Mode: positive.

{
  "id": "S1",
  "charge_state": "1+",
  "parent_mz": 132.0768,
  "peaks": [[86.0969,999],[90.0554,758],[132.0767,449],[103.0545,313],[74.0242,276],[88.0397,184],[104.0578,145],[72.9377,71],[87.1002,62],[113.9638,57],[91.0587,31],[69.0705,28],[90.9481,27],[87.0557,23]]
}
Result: Composition C4H10N3O2+; not identified further. Class: Carboxylic acids and derivatives. Confidence 1.00. Elutes at 0.5 min.
Assigned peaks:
  m/z 74.0242 C2H4NO2+ loss of C2H6N2
  m/z 88.0397 C3H6NO2+ loss of CH4N2
  m/z 90.0554 C3H8NO2+ loss of CH2N2
  m/z 132.0767 C4H10N3O2+ precursor

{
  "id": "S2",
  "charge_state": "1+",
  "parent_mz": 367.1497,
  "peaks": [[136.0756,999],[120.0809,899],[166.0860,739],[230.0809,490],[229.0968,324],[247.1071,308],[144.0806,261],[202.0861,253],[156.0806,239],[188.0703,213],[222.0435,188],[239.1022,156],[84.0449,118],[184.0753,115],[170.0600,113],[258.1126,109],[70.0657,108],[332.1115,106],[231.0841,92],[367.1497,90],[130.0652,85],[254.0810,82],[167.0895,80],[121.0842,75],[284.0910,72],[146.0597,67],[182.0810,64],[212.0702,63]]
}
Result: Ion C17H23N2O7+, likely [M+H]+ of C17H22N2O7; structure open. Confidence 0.79. Elutes at 0.5 min.
Assigned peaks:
  m/z 70.0657 C4H8N+
  m/z 84.0449 C4H6NO+
  m/z 120.0809 C8H10N+
  m/z 130.0652 C9H8N+
  m/z 136.0756 C8H10NO+
  m/z 144.0806 C10H10N+
  m/z 146.0597 C9H8NO+
  m/z 156.0806 C11H10N+
  m/z 166.0860 C9H12NO2+
  m/z 170.0600 C11H8NO+
  m/z 182.0810 C9H12NO3+
  m/z 184.0753 C12H10NO+
  m/z 188.0703 C11H10NO2+
  m/z 202.0861 C12H12NO2+
  m/z 229.0968 C13H13N2O2+
  m/z 230.0809 C13H12NO3+
  m/z 239.1022 C11H15N2O4+
  m/z 247.1071 C13H15N2O3+
  m/z 254.0810 C15H12NO3+
  m/z 258.1126 C15H16NO3+
  m/z 367.1497 C17H23N2O7+ precursor
Chance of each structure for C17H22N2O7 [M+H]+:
  Tryptophan 2-C-mannoside, NC(Cc1c(C2OC(CO)C(O)C(O)C2O)[nH]c2ccccc12)C(=O)O, p=28%
  1-beta-D-Glucopyranosyl-L-tryptophan, NC(Cc1cn(C2OC(CO)C(O)C(O)C2O)c2ccccc12)C(=O)O, p=7%
  something else, p=65%

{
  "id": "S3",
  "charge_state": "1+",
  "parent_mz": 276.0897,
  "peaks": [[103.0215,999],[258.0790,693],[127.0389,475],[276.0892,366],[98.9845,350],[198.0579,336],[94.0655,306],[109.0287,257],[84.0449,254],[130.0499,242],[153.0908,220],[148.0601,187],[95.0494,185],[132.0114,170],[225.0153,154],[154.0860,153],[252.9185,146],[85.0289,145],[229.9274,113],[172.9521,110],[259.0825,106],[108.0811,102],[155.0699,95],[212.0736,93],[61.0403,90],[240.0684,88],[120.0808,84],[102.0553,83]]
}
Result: Formula candidates: C11H18NO5S+, score 0.89. If right, neutral C11H17NO5S, [M+H]+. If C11H18NO5S+: fragment formulas: 258.0790 C11H16NO4S+, 240.0684 C11H14NO3S+, 212.0736 C10H14NO2S+, 198.0579 C9H12NO2S+, 155.0699 C8H11O3+, 154.0860 C8H12NO2+, 153.0908 C9H13O2+, 148.0601 C5H10NO4+, 132.0114 C4H6NO2S+, 130.0499 C5H8NO3+, 127.0389 C6H7O3+, 120.0808 C8H10N+, 109.0287 C6H5O2+, 108.0811 C7H10N+, 103.0215 C4H7OS+, 102.0553 C4H8NO2+, 95.0494 C6H7O+, 94.0655 C6H8N+, 85.0289 C4H5O2+, 84.0449 C4H6NO+. Losses from the precursor: H2O to 258.0790. Elutes at 0.6 min.

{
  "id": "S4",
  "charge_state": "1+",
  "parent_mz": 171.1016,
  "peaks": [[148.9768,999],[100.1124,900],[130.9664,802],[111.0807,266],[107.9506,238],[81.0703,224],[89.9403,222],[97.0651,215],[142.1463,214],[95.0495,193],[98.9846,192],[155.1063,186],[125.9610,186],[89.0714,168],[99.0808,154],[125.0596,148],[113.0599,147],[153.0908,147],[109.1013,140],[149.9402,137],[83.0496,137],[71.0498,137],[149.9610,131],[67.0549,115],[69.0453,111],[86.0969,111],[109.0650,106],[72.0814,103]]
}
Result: Losses from the precursor: H2O to 153.0908, C2H6O to 125.0596, C2H4O2 to 111.0807. By mass alone: 125.0596 C7H9O2+, 113.0599 C6H9O2+, 111.0807 C7H11O+, 109.1013 C8H13+, 109.0650 C7H9O+, 99.0808 C6H11O+, 97.0651 C6H9O+, 95.0495 C6H7O+, 83.0496 C5H7O+, 81.0703 C6H9+. Elutes at 0.6 min.

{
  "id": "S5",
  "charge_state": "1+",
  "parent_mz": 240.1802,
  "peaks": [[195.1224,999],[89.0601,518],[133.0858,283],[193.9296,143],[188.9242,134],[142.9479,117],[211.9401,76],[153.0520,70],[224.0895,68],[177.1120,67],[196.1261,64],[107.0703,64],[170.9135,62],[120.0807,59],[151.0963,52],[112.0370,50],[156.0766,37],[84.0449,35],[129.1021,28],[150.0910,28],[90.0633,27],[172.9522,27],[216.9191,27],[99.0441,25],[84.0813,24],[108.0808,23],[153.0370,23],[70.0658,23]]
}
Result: [M+NH4]+ of C10H22O5; best candidate, uncertain: 3,6,9,12-Tetraoxatetradecan-1-ol, CCOCCOCCOCCOCCO. Class: Organooxygen compounds. Confidence 0.60. Elutes at 0.6 min.
Assigned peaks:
  m/z 89.0601 C4H9O2+
  m/z 107.0703 C4H11O3+
  m/z 151.0963 C6H15O4+ loss of C4H11NO
  m/z 177.1120 C8H17O4+ loss of C2H9NO
  m/z 195.1224 C8H19O5+ loss of C2H7N
Chance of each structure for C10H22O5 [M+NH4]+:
  3,6,9,12-Tetraoxatetradecan-1-ol, CCOCCOCCOCCOCCO, p=60%
  something else, p=40%

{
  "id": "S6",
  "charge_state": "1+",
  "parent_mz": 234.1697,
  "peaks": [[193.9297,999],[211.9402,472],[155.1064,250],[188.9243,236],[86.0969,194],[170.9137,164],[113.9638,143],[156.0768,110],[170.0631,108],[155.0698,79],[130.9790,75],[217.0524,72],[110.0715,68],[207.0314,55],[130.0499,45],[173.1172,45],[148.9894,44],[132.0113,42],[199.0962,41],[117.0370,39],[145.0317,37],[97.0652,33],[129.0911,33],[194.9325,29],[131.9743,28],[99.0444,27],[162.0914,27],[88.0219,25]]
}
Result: Tentative composition C11H24NO4+. A better scan would help confirm this. Some main peaks are unassigned, so the spectrum may be mixed. Elutes at 0.6 min.

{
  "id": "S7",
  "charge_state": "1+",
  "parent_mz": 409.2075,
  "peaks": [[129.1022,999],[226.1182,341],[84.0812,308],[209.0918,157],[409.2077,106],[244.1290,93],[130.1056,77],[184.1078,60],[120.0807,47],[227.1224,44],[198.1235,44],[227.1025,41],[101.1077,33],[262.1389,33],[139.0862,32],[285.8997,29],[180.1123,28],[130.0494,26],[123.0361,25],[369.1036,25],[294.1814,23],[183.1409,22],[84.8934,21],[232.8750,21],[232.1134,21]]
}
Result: [M+H]+ of C19H28N4O6; probably Asp-Lys-Phe, NCCCCC(NC(=O)C(N)CC(=O)O)C(=O)NC(Cc1ccccc1)C(=O)O or a near isomer. Class: Polypeptides. Confidence 0.71. Elutes at 0.6 min.
Assigned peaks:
  m/z 84.0812 C5H10N+
  m/z 120.0807 C8H10N+
  m/z 129.1022 C6H13N2O+
  m/z 184.1078 C8H14N3O2+
  m/z 198.1235 C9H16N3O2+
  m/z 209.0918 C10H13N2O3+
  m/z 226.1182 C10H16N3O3+
  m/z 227.1025 C10H15N2O4+
  m/z 244.1290 C10H18N3O4+
  m/z 409.2077 C19H29N4O6+ precursor
Chance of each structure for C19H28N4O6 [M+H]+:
  Asp-Lys-Phe, NCCCCC(NC(=O)C(N)CC(=O)O)C(=O)NC(Cc1ccccc1)C(=O)O, p=71%
  something else, p=29%

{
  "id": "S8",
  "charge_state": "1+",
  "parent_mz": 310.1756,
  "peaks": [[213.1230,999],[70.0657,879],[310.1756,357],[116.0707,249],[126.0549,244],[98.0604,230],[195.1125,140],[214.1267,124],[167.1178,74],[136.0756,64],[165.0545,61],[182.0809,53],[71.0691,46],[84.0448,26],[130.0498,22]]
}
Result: [M+H]+ of C15H23N3O4; probably Pro-Pro-Pro, O=C(O)C1CCCN1C(=O)C1CCCN1C(=O)C1CCCN1 or a near isomer. Class: Polypeptides. Confidence 0.78. Elutes at 0.6 min.
Assigned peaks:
  m/z 70.0657 C4H8N+
  m/z 98.0604 C5H8NO+
  m/z 116.0707 C5H10NO2+
  m/z 126.0549 C6H8NO2+
  m/z 136.0756 C8H10NO+
  m/z 165.0545 C9H9O3+
  m/z 167.1178 C9H15N2O+
  m/z 182.0809 C9H12NO3+
  m/z 195.1125 C10H15N2O2+
  m/z 213.1230 C10H17N2O3+ loss of C5H7NO
  m/z 310.1756 C15H24N3O4+ precursor
Chance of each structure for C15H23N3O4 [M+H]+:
  Pro-Pro-Pro, O=C(O)C1CCCN1C(=O)C1CCCN1C(=O)C1CCCN1, p=78%
  something else, p=22%

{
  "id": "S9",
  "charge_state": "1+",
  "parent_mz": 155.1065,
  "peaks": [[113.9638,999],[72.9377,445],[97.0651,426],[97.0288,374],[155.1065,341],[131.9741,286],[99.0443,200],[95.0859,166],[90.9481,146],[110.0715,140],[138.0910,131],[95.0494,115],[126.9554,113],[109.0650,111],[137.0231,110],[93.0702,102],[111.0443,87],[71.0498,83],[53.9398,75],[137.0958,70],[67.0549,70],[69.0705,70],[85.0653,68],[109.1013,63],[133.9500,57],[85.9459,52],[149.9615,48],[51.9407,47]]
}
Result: Ion C9H15O2+, likely [M+H]+ of C9H14O2; structure open. Some main peaks are unassigned, so the spectrum may be mixed. Elutes at 0.6 min.

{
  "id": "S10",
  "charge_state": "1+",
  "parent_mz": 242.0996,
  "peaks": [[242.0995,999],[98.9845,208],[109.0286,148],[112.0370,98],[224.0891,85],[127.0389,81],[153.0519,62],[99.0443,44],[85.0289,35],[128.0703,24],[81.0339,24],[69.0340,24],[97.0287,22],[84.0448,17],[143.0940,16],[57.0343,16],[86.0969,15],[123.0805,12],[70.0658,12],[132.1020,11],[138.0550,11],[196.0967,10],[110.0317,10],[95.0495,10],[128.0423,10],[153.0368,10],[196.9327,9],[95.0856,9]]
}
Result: Likely pantothenic acid, CC(C)(CO)C(O)C(=O)NCCC(=O)O (C9H17NO5, [M+Na]+). Confidence 0.79. Elutes at 0.6 min.
Assigned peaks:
  m/z 57.0343 C3H5O+
  m/z 69.0340 C4H5O+
  m/z 70.0658 C4H8N+
  m/z 81.0339 C5H5O+
  m/z 84.0448 C4H6NO+
  m/z 85.0289 C4H5O2+
  m/z 86.0969 C5H12N+
  m/z 95.0495 C6H7O+
  m/z 95.0856 C7H11+
  m/z 97.0287 C5H5O2+
  m/z 99.0443 C5H7O2+
  m/z 109.0286 C6H5O2+
  m/z 112.0370 C3H7NNaO2+
  m/z 123.0805 C8H11O+
  m/z 127.0389 C6H7O3+
  m/z 128.0703 C6H10NO2+
  m/z 132.1020 C6H14NO2+
  m/z 138.0550 C7H8NO2+
  m/z 153.0519 C6H10NaO3+ loss of C3H7NO2
  m/z 224.0891 C9H15NNaO4+ loss of H2O
  m/z 242.0995 C9H17NNaO5+ precursor
Chance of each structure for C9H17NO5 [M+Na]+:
  pantothenic acid, CC(C)(CO)C(O)C(=O)NCCC(=O)O, p=79%
  something else, p=21%

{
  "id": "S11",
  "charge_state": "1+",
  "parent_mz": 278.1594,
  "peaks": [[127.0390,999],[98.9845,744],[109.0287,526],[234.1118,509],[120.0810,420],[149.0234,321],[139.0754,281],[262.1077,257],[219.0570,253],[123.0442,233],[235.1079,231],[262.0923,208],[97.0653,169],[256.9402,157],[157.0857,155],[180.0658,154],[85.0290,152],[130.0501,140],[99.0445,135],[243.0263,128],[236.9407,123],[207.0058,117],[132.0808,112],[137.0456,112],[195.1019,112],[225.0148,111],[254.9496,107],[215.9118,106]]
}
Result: By mass alone: 157.0857 C8H13O3+, 137.0456 C5H5N4O+, 130.0501 C5H8NO3+, 120.0810 C8H10N+, 99.0445 C5H7O2+, 97.0653 C6H9O+, 85.0290 C4H5O2+. Possible markers: 120.0810 (phenylalanine immonium). Elutes at 0.6 min.

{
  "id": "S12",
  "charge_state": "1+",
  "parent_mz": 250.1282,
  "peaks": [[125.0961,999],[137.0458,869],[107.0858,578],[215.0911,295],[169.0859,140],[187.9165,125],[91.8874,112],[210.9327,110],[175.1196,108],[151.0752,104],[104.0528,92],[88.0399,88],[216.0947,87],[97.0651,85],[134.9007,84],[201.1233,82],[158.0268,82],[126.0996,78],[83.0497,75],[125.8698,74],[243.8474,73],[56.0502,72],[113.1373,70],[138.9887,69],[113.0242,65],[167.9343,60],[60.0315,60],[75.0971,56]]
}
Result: Tentative composition C10H20NO6+. This ion alone may not settle the call. Confidence 0.80. Elutes at 0.6 min.
Assigned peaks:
  m/z 56.0502 C3H6N+
  m/z 83.0497 C5H7O+
  m/z 88.0399 C3H6NO2+
  m/z 97.0651 C6H9O+
  m/z 107.0858 C8H11+
  m/z 113.0242 C5H5O3+
  m/z 125.0961 C8H13O+
  m/z 151.0752 C9H11O2+ loss of CH9NO4
  m/z 169.0859 C9H13O3+ loss of CH7NO3
  m/z 215.0911 C10H15O5+ loss of H2O + NH3

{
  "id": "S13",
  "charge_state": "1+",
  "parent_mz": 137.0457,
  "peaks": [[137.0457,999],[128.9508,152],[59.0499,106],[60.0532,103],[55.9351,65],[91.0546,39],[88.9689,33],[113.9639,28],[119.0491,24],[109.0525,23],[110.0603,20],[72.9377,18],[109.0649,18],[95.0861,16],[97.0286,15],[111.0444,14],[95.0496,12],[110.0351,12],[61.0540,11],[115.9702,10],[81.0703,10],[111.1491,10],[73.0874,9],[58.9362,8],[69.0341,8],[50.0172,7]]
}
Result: Ion C5H5N4O+, likely [M+H]+ of C5H4N4O; structure open. Elutes at 0.6 min.

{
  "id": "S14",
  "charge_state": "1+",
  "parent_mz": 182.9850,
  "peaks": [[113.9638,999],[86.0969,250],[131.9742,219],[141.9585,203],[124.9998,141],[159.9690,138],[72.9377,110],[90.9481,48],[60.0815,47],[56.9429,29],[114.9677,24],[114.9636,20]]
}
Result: Reads as inorganic or metal-containing ion. Confidence 0.80. Elutes at 0.7 min.

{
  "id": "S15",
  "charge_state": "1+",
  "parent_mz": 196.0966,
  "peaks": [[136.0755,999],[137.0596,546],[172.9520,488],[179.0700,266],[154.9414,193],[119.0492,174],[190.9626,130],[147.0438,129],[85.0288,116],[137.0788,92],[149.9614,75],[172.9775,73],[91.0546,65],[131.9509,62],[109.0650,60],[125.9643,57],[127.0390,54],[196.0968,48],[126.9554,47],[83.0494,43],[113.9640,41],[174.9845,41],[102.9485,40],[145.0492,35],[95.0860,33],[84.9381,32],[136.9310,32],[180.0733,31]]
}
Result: Likely Tyrosine methyl ester, COC(=O)C(N)Cc1ccc(O)cc1 (C10H13NO3, [M+H]+). Class: Carboxylic acids and derivatives. Confidence 0.76. Elutes at 0.7 min.
Assigned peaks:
  m/z 83.0494 C5H7O+
  m/z 85.0288 C4H5O2+
  m/z 91.0546 C7H7+ benzyl/tropylium
  m/z 109.0650 C7H9O+ (*Cc1ccc(O)cc1)
  m/z 119.0492 C8H7O+ loss of C2H7NO2
  m/z 127.0390 C6H7O3+ loss of C4H7N
  m/z 136.0755 C8H10NO+ tyrosine immonium
  m/z 137.0596 C8H9O2+ loss of C2H5NO
  m/z 147.0438 C9H7O2+ loss of CH7NO
  m/z 179.0700 C10H11O3+ loss of NH3
  m/z 196.0968 C10H14NO3+ precursor
Chance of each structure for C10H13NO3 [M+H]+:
  Tyrosine methyl ester, COC(=O)C(N)Cc1ccc(O)cc1, p=76%
  something else, p=24%

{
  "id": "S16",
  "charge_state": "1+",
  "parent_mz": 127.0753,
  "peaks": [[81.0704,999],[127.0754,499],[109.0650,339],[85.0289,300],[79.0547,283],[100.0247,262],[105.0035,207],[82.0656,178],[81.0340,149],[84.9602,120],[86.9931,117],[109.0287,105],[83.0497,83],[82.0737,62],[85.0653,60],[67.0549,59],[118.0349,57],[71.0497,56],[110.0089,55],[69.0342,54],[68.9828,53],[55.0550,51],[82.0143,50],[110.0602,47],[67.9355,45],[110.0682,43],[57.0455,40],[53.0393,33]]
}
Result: Ion C7H11O2+, likely [M+H]+ of C7H10O2; structure open. Confidence 0.81. Elutes at 0.7 min.
Assigned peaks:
  m/z 55.0550 C4H7+ loss of C3H4O2
  m/z 67.0549 C5H7+ loss of C2H4O2
  m/z 69.0342 C4H5O+ loss of C3H6O
  m/z 71.0497 C4H7O+ loss of C3H4O
  m/z 79.0547 C6H7+ loss of CH4O2
  m/z 81.0340 C5H5O+ loss of C2H6O
  m/z 81.0704 C6H9+ loss of CH2O2
  m/z 83.0497 C5H7O+ loss of C2H4O
  m/z 85.0289 C4H5O2+ loss of C3H6
  m/z 85.0653 C5H9O+ loss of C2H2O
  m/z 109.0650 C7H9O+ loss of H2O
  m/z 127.0754 C7H11O2+ precursor

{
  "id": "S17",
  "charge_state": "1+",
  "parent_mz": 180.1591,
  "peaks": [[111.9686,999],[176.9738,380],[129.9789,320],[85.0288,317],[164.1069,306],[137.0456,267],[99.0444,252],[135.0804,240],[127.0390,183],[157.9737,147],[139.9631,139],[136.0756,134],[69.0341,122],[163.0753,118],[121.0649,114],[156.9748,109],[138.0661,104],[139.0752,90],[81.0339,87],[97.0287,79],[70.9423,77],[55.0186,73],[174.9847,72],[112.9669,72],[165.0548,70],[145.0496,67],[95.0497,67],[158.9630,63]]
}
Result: Reads as inorganic or metal-containing ion. A better scan would help confirm this. Confidence 0.78. Elutes at 0.7 min.

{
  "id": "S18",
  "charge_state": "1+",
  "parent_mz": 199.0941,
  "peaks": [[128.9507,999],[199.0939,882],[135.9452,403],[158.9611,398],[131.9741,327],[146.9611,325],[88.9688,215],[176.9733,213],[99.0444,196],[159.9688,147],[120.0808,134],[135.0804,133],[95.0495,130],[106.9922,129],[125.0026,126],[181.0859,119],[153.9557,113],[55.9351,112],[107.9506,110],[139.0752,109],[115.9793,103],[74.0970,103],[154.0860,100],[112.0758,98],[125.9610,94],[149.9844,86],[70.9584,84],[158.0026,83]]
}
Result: By mass alone: 120.0808 C8H10N+. Elutes at 0.7 min.

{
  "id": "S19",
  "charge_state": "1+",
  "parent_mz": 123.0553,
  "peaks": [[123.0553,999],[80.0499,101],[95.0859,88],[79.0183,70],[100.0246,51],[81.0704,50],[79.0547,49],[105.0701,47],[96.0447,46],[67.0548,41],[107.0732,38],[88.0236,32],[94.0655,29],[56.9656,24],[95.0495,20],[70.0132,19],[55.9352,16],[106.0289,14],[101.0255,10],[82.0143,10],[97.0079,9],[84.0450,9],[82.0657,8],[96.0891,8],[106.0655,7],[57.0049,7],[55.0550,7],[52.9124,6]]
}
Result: Likely Nicotinamide, NC(=O)c1cccnc1 (C6H6N2O, [M+H]+). Elutes at 0.7 min.

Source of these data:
Organism or sample type: Homo sapiens
MS platform: Q Exactive
Study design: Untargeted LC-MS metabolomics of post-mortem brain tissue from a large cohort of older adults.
Material: brain tissue
Title: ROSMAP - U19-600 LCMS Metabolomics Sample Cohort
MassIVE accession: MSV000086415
